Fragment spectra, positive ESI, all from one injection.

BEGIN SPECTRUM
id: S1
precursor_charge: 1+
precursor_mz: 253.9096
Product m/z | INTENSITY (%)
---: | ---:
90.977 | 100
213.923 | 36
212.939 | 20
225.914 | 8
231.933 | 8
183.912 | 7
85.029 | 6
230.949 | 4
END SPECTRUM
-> Likely inorganic or metal-containing ion. Estimated probability 0.80. It comes off at 2.0 min.

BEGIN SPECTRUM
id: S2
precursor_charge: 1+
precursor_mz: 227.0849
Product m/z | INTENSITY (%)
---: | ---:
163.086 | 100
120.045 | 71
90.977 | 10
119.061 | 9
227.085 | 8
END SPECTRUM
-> [M+H]+ of C10H14N2O2S; best candidate, uncertain: 2-amino-N-(2-methylsulfinylethyl)benzamide, CS(=O)CCNC(=O)c1ccccc1N. Estimated probability 0.57. It comes off at 1.9 min.
Structure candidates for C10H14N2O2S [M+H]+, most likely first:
  2-amino-N-(2-methylsulfinylethyl)benzamide, CS(=O)CCNC(=O)c1ccccc1N: 0.57
  not listed: 0.43
Peaks:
  m/z 119.061 C7H7N2+ (C3H8O2S lost)
  m/z 120.045 C7H6NO+ (C3H9NOS lost)
  m/z 163.086 C9H11N2O+ (CH4OS lost)
  m/z 227.085 C10H15N2O2S+ precursor

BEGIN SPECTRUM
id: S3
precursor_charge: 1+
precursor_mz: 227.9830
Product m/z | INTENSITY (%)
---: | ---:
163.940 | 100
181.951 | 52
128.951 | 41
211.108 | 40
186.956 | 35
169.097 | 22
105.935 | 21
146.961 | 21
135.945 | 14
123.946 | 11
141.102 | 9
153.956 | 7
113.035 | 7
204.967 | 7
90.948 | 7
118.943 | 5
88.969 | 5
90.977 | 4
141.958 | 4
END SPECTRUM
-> Likely inorganic or metal-containing ion. Estimated probability 0.80. It comes off at 2.1 min.

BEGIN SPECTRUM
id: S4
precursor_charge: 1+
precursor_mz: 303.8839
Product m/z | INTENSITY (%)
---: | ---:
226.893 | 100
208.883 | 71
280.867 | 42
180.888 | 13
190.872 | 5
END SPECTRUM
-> Likely inorganic or metal-containing ion. Estimated probability 0.80. It comes off at 2.1 min.

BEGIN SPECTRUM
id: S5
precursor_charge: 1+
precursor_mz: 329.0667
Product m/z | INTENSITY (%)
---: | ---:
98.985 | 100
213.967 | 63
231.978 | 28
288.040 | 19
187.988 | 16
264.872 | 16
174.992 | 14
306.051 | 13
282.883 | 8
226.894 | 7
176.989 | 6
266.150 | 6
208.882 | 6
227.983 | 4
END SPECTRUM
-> Likely inorganic or metal-containing ion. Estimated probability 0.80. It comes off at 2.0 min.

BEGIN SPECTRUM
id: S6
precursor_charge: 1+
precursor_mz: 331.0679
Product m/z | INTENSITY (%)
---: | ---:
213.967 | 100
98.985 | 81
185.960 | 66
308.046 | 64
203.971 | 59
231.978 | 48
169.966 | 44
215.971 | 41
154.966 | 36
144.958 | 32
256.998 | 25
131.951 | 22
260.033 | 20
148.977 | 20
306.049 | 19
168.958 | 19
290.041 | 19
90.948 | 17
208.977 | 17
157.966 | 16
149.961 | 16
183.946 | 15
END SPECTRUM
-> Likely inorganic or metal-containing ion. Estimated probability 0.80. It comes off at 2.2 min.

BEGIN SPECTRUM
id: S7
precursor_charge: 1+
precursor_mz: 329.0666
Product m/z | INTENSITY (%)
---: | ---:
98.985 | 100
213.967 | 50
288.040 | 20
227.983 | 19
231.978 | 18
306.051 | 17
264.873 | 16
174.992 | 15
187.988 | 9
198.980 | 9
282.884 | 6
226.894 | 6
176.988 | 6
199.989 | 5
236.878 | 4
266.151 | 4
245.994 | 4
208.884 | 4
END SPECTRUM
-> Likely inorganic or metal-containing ion. Estimated probability 0.80. It comes off at 1.9 min.

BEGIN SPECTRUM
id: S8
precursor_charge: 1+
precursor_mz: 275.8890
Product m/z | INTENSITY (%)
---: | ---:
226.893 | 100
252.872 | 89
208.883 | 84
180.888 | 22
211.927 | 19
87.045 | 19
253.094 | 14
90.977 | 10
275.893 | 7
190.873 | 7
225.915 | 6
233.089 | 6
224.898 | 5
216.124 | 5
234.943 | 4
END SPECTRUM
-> Likely inorganic or metal-containing ion. Estimated probability 0.80. It comes off at 2.2 min.

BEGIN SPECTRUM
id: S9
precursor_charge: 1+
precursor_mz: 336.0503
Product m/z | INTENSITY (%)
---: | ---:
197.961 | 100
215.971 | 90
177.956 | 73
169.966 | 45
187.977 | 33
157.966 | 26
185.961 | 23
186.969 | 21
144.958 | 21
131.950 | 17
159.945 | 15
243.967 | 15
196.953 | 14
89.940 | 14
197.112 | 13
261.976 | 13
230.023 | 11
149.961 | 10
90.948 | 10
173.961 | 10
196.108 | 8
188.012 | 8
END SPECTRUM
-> Likely inorganic or metal-containing ion. Estimated probability 0.80. It comes off at 2.2 min.

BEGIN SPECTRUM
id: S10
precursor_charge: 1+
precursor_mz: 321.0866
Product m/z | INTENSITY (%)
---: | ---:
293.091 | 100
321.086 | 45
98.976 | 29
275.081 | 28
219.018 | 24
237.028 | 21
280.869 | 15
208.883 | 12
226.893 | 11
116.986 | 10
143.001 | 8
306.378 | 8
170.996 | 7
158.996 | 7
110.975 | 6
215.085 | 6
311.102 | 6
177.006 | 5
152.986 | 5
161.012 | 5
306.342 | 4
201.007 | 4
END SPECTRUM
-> Likely metal adduct ion. Estimated probability 0.86. It comes off at 2.1 min.

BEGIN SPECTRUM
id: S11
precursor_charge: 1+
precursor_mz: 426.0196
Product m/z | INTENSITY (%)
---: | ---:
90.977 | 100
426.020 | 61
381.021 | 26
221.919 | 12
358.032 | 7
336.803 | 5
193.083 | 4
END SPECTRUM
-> Likely inorganic or metal-containing ion. Estimated probability 0.80. It comes off at 2.2 min.

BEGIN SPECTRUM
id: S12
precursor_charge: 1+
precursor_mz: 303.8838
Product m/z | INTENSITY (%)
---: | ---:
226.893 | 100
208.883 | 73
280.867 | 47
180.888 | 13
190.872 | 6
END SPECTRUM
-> Likely inorganic or metal-containing ion. Estimated probability 0.80. It comes off at 1.9 min.

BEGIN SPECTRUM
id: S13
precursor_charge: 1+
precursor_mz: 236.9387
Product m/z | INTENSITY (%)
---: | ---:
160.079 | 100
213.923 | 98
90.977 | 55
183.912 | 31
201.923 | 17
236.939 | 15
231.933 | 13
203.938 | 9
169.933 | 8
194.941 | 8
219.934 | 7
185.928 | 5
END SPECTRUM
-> Likely inorganic or metal-containing ion. Estimated probability 0.80. It comes off at 1.8 min.

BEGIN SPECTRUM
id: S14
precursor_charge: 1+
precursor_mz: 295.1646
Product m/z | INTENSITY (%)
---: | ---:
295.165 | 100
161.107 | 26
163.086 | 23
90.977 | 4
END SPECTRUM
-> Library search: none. Ranked ion formulas (unconfirmed): C15H23N2O4+ 0.28. By mass alone: 161.107 C10H13N2+. It comes off at 2.1 min.

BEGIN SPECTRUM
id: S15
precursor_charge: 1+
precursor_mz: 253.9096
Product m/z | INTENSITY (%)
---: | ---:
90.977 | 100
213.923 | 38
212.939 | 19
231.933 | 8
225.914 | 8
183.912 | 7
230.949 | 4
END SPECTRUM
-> Likely inorganic or metal-containing ion. Estimated probability 0.80. It comes off at 1.9 min.

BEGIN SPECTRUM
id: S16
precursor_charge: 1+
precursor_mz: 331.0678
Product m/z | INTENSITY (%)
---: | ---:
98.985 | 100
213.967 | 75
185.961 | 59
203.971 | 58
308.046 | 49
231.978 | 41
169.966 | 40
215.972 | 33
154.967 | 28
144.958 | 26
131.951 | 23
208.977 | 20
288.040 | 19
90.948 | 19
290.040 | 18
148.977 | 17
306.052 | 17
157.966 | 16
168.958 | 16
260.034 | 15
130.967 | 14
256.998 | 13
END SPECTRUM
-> Likely inorganic or metal-containing ion. Estimated probability 0.80. It comes off at 2.1 min.

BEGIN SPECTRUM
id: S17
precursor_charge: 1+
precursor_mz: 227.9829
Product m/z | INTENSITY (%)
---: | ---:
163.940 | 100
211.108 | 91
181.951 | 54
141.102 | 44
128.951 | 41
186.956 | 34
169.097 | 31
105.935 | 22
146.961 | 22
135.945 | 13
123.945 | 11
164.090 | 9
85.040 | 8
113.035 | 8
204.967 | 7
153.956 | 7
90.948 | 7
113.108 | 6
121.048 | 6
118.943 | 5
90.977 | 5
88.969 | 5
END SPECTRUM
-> Likely inorganic or metal-containing ion. Estimated probability 0.80. It comes off at 1.9 min.

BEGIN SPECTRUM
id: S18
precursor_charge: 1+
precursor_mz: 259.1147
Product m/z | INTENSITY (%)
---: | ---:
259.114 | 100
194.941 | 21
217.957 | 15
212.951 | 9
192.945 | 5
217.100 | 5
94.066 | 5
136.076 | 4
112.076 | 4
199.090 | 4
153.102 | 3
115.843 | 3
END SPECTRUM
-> Tentative composition C10H20NaO6+. Another ion of the same compound would help confirm this. It comes off at 2.0 min.

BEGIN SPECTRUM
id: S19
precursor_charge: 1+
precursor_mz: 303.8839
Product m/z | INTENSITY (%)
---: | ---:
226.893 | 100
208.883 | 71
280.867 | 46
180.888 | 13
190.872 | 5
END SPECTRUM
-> Likely inorganic or metal-containing ion. Estimated probability 0.80. It comes off at 2.0 min.

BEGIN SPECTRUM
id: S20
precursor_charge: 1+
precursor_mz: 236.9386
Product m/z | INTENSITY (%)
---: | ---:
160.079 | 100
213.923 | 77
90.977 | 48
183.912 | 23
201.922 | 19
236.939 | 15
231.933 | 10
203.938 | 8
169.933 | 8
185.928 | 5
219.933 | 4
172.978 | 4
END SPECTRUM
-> Likely inorganic or metal-containing ion. Estimated probability 0.80. It comes off at 1.9 min.

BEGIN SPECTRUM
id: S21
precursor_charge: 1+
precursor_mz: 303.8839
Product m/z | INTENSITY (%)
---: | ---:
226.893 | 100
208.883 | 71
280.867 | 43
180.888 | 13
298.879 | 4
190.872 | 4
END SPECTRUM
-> Likely inorganic or metal-containing ion. Estimated probability 0.80. It comes off at 2.2 min.

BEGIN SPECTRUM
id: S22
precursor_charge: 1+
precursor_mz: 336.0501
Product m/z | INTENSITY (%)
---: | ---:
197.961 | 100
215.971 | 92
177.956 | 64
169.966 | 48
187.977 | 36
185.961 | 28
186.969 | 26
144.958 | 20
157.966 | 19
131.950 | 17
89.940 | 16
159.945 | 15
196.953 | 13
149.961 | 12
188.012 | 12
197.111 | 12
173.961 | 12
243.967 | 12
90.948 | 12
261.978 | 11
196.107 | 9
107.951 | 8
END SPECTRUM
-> Likely inorganic or metal-containing ion. Estimated probability 0.80. It comes off at 2.1 min.

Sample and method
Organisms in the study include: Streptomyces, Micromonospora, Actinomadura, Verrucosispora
Acquired on: Q Exactive
Medium: medium A1
Time: 7 days
Method: Q Exactive, C18, positive mode
Extract: ethyl acetate
Strain: PTE-061
Material: bacterial culture crude extract
Title: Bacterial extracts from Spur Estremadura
